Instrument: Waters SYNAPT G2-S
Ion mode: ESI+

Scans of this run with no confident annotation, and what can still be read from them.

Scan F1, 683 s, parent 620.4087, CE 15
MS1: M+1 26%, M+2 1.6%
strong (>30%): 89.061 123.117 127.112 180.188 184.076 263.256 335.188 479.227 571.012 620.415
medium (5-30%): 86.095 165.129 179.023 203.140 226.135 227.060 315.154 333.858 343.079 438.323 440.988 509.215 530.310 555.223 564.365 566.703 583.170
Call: Formula: undetermined. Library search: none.

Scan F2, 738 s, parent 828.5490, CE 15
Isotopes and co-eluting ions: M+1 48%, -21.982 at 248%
strong (>30%): 184.073 645.484 646.487 769.476 [C43H71NaO8P+ (loss of C3H9N)] 828.549 [precursor]
medium (5-30%): 86.097 [C5H12N+] 125.000 146.981 623.497 624.506 647.488 770.475 [C42H70NNaO8P+ (loss of C4H10)]
weak (<5%): 131.088 185.074 337.271 338.274 443.771 465.231 465.239 489.234 505.595 548.307 623.509 624.518 643.471 644.466 646.542 646.613 649.513 769.415 771.430 771.474 771.490 772.488 773.512 823.297
Call: Tentatively the lipid PC 38:6 (C46H80NO8P, [M+Na]+).

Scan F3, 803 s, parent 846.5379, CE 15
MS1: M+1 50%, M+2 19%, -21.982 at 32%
strong (>30%): 787.465 [C43H73KO8P+ (loss of C3H9N)] 788.469 [C42H72KNO8P+ (loss of C4H10)] 846.537 [precursor]
medium (5-30%): 663.471 786.450 789.468 [C42H73KNO8P+•]
weak (<5%): 86.098 125.001 131.089 143.088 162.954 184.072 363.796 488.945 623.503 625.516 626.525 662.464 662.475 664.470 664.505 664.526 665.468 679.738 700.180 769.044 775.275 778.533 785.437 787.862 789.447 790.458 790.476 791.493 802.106 835.168
Call: Likely the lipid PC 38:5 (C46H82NO8P, [M+K]+). This ion alone may not settle the call.

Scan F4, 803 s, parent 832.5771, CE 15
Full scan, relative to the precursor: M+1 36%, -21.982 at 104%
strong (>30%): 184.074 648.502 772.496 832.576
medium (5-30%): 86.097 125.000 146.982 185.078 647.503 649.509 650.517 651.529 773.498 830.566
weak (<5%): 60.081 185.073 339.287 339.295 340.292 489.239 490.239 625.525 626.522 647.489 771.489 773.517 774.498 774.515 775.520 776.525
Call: Ion formula probably C46H82NNaO8P+. What was isolated is the M+2 isotope of that ion.

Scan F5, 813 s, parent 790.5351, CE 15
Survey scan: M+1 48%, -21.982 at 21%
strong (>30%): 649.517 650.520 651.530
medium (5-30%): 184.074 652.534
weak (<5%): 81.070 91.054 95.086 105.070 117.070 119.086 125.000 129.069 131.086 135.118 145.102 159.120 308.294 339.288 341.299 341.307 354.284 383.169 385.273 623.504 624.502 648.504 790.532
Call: Ion formula C45H77NO8P+; adduct and structure open.

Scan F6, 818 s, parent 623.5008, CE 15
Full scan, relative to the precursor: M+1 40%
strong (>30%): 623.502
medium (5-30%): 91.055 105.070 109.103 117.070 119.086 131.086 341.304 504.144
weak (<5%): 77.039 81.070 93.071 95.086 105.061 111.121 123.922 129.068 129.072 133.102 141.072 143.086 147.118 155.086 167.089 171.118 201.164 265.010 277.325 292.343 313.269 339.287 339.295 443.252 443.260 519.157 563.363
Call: Ion formula probably C41H67O4+.

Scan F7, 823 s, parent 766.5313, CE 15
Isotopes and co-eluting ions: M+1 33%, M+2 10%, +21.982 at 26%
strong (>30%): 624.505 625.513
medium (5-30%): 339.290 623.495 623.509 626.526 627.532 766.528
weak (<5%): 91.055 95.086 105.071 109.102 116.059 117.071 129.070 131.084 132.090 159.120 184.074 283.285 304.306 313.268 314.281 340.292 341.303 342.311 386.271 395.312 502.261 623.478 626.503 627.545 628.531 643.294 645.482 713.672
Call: Ion formula probably C43H75NO8P+. What was isolated is the M+2 isotope of that ion.
